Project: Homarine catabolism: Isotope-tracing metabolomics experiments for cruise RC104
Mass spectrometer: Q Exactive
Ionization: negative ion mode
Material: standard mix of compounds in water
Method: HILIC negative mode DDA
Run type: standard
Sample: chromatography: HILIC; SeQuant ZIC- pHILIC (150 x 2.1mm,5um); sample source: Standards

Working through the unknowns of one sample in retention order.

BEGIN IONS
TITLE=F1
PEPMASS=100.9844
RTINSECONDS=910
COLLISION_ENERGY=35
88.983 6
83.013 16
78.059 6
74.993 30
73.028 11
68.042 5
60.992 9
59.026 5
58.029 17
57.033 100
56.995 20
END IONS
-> No annotation. The spectrum may be mixed.

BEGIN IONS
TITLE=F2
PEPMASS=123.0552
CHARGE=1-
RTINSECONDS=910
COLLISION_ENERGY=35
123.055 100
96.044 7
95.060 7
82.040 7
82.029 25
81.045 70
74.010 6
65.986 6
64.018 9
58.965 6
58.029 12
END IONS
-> Precursor loses HCN to 96.044, CO to 95.060, C2H2O to 81.045. Small ions: 95.060 C5H7N2-. Candidate ion formulas, none certain: C6H7N2O-, score 0.82. Top candidate: [M-H]- of C6H8N2O.

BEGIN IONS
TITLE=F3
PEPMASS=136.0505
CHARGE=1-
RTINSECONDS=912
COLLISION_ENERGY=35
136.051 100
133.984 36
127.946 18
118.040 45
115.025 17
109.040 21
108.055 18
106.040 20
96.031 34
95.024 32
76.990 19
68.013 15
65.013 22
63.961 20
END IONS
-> Precursor loses H2O to 118.040, HCN to 109.040, CO to 108.055, CH2O to 106.040. Ion formula probably C6H6N3O-. This scan alone may not settle the call. (p = 0.86) The spectrum may be mixed.

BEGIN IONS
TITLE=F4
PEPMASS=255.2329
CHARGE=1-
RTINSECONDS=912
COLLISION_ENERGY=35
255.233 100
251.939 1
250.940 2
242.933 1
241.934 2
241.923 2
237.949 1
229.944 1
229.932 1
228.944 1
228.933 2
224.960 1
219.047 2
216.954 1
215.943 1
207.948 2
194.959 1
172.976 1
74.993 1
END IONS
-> Ion formula C16H31O2-; adduct and structure open.

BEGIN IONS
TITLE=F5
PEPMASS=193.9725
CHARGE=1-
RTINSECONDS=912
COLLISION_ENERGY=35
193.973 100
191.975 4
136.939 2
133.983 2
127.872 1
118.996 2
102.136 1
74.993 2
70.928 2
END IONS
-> Likely inorganic or metal-containing ion. (p = 0.65)

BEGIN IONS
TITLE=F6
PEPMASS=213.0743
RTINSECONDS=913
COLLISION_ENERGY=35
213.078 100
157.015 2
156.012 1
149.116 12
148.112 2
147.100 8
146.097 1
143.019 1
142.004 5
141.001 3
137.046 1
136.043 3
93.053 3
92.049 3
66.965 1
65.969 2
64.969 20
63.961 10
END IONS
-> Unknown. The spectrum may be mixed.

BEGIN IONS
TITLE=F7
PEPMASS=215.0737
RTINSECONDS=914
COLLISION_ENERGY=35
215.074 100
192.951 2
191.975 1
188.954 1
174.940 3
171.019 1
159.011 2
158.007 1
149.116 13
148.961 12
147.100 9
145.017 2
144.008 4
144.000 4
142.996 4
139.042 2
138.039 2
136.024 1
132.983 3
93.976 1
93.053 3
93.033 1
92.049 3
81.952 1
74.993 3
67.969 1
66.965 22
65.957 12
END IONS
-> Precursor loses C4H8 to 159.011.

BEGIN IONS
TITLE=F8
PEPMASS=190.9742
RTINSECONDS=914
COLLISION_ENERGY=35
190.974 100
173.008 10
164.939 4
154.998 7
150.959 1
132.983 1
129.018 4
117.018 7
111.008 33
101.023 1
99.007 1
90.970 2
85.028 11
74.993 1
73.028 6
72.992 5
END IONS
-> Precursor loses HPO3 to 111.008. Small ions: 111.008 C5H3O3-, 72.992 C2HO3-. The spectrum may be mixed.

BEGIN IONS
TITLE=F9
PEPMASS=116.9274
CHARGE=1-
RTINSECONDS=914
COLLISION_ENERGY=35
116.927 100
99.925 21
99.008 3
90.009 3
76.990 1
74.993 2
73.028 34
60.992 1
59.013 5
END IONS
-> No confident match or formula. The spectrum may be mixed.

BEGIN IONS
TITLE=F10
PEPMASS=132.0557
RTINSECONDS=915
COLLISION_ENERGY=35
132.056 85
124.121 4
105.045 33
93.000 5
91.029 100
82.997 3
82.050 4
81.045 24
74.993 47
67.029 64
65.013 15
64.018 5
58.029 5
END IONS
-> Precursor loses HCN to 105.045.

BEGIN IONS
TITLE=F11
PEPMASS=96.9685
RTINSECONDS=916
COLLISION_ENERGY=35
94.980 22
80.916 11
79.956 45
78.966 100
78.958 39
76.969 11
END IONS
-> Likely inorganic or metal-containing ion. (p = 0.80) The spectrum may be mixed.

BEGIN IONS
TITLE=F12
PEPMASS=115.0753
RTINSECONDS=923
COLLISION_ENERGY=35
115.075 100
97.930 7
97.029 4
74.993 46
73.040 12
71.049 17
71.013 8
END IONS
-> Small ions: 73.040 C2H5N2O-, 71.013 C3H3O2-.

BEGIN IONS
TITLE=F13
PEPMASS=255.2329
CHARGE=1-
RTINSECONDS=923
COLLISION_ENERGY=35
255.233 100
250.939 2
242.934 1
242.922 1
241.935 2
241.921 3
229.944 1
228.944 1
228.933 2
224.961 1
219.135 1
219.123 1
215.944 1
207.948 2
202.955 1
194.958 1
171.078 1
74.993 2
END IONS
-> Ion formula C16H31O2-; adduct and structure open.

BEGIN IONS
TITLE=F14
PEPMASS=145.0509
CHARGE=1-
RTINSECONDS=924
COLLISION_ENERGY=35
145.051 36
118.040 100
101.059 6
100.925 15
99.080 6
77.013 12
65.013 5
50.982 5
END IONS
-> Precursor loses HCN to 118.040. Ion C7H5N4-, likely [M-H]- of C7H6N4; structure open. This scan alone may not settle the call. (p = 0.92)

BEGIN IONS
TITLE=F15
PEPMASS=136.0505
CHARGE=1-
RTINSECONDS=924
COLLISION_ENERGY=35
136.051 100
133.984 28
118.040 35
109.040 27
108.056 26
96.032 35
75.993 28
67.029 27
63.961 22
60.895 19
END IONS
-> Precursor loses H2O to 118.040, HCN to 109.040, CO to 108.056. Ion formula probably C6H6N3O-. (p = 0.72)

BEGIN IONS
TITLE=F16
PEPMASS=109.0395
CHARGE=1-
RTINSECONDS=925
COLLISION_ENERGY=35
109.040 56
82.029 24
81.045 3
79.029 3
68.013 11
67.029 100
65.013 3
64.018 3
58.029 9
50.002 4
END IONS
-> Precursor loses HCN to 82.029, C2H2O to 67.029. Small ions: 68.013 C3H2NO-, 67.029 C3H3N2-.

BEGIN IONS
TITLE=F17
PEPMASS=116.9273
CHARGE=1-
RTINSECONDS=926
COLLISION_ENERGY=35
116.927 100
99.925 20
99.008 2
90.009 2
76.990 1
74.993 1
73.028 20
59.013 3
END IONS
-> Unknown.

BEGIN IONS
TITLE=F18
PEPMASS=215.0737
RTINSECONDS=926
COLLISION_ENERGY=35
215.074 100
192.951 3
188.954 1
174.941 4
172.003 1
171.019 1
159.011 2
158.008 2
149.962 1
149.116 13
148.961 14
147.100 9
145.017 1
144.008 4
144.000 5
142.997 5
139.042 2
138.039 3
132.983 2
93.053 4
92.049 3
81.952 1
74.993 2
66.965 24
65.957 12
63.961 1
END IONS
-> Unassigned.

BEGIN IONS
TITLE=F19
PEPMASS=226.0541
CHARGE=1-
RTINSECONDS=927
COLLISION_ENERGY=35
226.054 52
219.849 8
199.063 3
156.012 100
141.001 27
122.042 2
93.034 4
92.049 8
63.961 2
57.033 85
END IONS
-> Tentatively N-(3-oxobutyl)benzenesulfonamide, CC(=O)CCNS(=O)(=O)c1ccccc1 (C10H13NO3S, [M-H]-). Class: Benzene and substituted derivatives. (p = 0.54).
Chance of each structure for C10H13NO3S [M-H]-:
54% N-(3-oxobutyl)benzenesulfonamide, CC(=O)CCNS(=O)(=O)c1ccccc1
3% CC(C=O)CNS(=O)(=O)c1ccccc1 (in silico)
43% none of these
